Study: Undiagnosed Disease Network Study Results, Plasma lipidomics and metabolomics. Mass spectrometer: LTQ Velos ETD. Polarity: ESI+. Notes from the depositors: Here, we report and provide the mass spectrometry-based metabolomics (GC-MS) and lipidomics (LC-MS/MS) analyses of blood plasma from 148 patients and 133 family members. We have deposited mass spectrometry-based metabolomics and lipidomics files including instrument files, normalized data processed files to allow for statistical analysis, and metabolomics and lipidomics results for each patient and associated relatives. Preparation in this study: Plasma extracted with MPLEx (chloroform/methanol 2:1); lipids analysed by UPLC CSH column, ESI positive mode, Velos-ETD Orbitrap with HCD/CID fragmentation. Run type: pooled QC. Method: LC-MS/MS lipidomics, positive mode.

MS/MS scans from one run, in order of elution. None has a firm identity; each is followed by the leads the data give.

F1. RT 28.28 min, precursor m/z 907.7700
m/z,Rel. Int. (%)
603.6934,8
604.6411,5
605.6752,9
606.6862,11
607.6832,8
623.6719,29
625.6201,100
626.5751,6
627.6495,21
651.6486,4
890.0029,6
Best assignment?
Composition C57H104NaO6+; not identified further. This scan alone may not settle the call.

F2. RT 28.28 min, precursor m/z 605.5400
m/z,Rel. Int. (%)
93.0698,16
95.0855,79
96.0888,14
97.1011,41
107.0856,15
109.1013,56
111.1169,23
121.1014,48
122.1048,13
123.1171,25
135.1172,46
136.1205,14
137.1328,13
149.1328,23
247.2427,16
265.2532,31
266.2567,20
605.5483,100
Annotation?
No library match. Tentative formulas, best first: C41H69N2O+ (score 0.25, explains 77%). By mass alone: 149.1328 C11H17+, 137.1328 C10H17+, 135.1172 C10H15+, 123.1171 C9H15+, 121.1014 C9H13+, 111.1169 C8H15+, 109.1013 C8H13+, 107.0856 C8H11+, 97.1011 C7H13+, 95.0855 C7H11+, 93.0698 C7H9+.

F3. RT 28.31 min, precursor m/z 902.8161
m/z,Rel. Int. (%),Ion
601.6443,40,
603.5989,100,
605.5748,27,
629.5898,4,C42H77O3+
867.8248,3,
885.8306,33,
Best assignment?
Tentative composition C57H108NO6+.

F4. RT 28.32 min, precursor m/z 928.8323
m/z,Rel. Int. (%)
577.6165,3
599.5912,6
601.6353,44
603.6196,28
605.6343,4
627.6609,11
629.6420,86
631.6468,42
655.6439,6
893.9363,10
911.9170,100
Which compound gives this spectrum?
Tentative composition C59H110NO6+. This scan alone may not settle the call.

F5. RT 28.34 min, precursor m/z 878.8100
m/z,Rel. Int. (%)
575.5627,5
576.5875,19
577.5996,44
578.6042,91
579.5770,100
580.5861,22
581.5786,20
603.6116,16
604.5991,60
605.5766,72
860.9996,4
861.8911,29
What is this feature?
Tentative composition C55H106NO6+. What was isolated is the M+2 isotope of that ion.

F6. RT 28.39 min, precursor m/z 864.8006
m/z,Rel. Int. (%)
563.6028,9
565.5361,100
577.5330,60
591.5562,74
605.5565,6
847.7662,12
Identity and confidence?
Composition C54H106NO6+; not identified further. This scan alone may not settle the call.

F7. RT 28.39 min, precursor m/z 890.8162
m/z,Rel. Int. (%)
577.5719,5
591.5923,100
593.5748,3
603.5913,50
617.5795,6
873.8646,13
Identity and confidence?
Tentative composition C56H108NO6+. This scan alone may not settle the call.

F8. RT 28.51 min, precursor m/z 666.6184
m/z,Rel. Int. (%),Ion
139.0721,3,
237.9137,3,
283.2635,13,C18H35O2+
297.9232,3,
309.2788,7,C20H37O2+
311.2947,100,C20H39O2+
369.3508,6,C27H45+
513.0527,3,
561.1883,3,
What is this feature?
Likely the lipid CE 18:2 (C45H76O2, [M+NH4]+). This scan alone may not settle the call.

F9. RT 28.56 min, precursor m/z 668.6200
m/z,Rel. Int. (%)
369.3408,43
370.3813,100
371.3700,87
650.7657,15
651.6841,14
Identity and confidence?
Tentative composition C41H82NO5+. This scan alone may not settle the call.

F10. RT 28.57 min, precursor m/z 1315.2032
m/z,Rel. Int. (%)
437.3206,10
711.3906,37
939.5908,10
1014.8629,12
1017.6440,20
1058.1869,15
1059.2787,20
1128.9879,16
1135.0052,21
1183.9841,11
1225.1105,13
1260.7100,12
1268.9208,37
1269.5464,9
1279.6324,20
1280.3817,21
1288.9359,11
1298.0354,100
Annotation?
Composition C90H156NO4+; not identified further. This ion alone may not settle the call. Some main peaks are unassigned, so the spectrum may be mixed.

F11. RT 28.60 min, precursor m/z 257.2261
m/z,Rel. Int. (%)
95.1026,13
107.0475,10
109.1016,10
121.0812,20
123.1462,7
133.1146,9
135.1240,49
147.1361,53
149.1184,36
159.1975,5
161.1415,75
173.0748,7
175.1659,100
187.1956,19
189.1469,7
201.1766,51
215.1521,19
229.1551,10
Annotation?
Composition C19H29+; not identified further. This scan alone may not settle the call. Some main peaks are unassigned, so the spectrum may be mixed.

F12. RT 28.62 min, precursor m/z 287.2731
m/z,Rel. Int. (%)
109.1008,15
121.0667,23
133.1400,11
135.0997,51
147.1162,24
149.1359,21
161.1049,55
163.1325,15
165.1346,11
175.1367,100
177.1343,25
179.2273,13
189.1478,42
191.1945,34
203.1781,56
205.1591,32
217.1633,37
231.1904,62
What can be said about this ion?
Composition C21H35+; not identified further. This scan alone may not settle the call. Some main peaks are unassigned, so the spectrum may be mixed.

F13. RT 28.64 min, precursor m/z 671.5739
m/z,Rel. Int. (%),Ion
147.1171,5,C11H15+
149.1327,3,
161.1327,5,C12H17+
303.2299,100,C18H32NaO2+
304.2334,11,
369.3522,15,C27H45+
671.5753,84,C45H76NaO2+ precursor
Identity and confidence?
A weak lead: CE 18:2, C45H76O2, [M+Na]+.

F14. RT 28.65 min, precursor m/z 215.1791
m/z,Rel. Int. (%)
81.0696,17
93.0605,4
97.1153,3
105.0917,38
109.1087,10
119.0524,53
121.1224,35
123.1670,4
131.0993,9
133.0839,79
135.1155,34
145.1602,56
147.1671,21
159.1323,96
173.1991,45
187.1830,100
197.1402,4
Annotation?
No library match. No confident formula. By mass alone: 81.0696 C6H9+.

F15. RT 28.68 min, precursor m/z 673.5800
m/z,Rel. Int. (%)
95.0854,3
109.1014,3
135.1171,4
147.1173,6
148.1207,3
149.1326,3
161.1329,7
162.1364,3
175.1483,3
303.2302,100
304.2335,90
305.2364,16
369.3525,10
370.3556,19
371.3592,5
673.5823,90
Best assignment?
Likely the lipid CE 18:2 (C45H76O2, [M+Na]+). What was isolated is the M+2 isotope of that ion.

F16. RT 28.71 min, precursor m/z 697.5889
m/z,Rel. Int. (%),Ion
147.1172,6,C11H15+
161.1328,5,C12H17+
175.1486,3,
311.2951,4,
329.2459,100,C20H34NaO2+
330.2491,9,
369.3524,13,C27H45+
697.5906,68,C47H78NaO2+ precursor
What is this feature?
Ion C47H78NaO2+, likely [M+Na]+ of C47H78O2; structure open. Likely class: Steroids and steroid derivatives.

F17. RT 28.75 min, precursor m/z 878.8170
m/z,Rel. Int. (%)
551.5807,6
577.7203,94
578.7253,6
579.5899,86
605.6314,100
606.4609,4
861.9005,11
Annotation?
Tentative composition C55H108NO6+. This scan alone may not settle the call.

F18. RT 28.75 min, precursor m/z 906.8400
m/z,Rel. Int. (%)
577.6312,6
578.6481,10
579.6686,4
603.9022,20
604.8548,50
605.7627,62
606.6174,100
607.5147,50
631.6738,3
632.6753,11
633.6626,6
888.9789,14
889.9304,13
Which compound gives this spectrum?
Tentative composition C57H110NO6+. What was isolated is the M+2 isotope of that ion.

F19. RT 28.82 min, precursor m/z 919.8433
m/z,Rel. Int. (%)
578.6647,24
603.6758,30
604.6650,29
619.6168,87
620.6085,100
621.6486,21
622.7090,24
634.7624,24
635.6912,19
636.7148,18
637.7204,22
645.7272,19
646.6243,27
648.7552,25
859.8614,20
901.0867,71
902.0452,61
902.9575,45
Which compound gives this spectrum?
Tentative composition C57H111N2O6+. This ion alone may not settle the call.

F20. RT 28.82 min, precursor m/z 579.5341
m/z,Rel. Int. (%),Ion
95.0855,60,C7H11+
96.0888,4,
97.1011,24,C7H13+
109.1013,44,C8H13+
110.1046,3,
111.1170,12,C8H15+
121.1014,3,C9H13+
123.1171,26,C9H15+
125.1328,3,C9H17+
137.1329,13,C10H17+
151.1485,5,C11H19+
165.1642,3,C12H21+
221.2270,3,C16H29+
239.2378,16,C16H31O+
240.2411,2,
249.2584,3,C18H33+
267.2692,8,C18H35O+
579.5353,100,C37H71O4+ precursor
Which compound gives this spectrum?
Tentative composition C37H71O4+.

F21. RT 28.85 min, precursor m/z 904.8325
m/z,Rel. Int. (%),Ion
577.6017,4,
603.7018,63,
605.6219,100,C41H81O2+
607.5913,7,
631.6280,6,
887.9473,13,
What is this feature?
Tentative composition C57H110NO6+.

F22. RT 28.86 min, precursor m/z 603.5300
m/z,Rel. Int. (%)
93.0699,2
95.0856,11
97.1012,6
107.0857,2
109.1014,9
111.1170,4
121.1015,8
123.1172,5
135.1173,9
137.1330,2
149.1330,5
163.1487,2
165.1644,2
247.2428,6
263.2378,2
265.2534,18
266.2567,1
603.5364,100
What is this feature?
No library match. No confident formula. By mass alone: 165.1644 C12H21+, 163.1487 C12H19+, 149.1330 C11H17+, 137.1330 C10H17+, 135.1173 C10H15+, 123.1172 C9H15+, 121.1015 C9H13+, 111.1170 C8H15+, 109.1014 C8H13+, 107.0857 C8H11+, 97.1012 C7H13+, 95.0856 C7H11+, 93.0699 C7H9+.

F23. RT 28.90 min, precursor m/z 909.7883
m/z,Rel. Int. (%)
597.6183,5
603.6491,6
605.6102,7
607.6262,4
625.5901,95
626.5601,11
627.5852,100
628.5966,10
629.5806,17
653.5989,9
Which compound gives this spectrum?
Composition C57H106NaO6+; not identified further. This scan alone may not settle the call.

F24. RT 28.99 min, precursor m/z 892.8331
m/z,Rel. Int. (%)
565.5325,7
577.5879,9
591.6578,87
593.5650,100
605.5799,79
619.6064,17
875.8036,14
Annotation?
Tentative composition C56H110NO6+.

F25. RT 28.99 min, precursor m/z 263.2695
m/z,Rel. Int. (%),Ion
104.9924,3,
132.1385,100,C7H18NO+ loss of C7H17NO
Which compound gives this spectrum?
Tentative composition C14H35N2O2+.
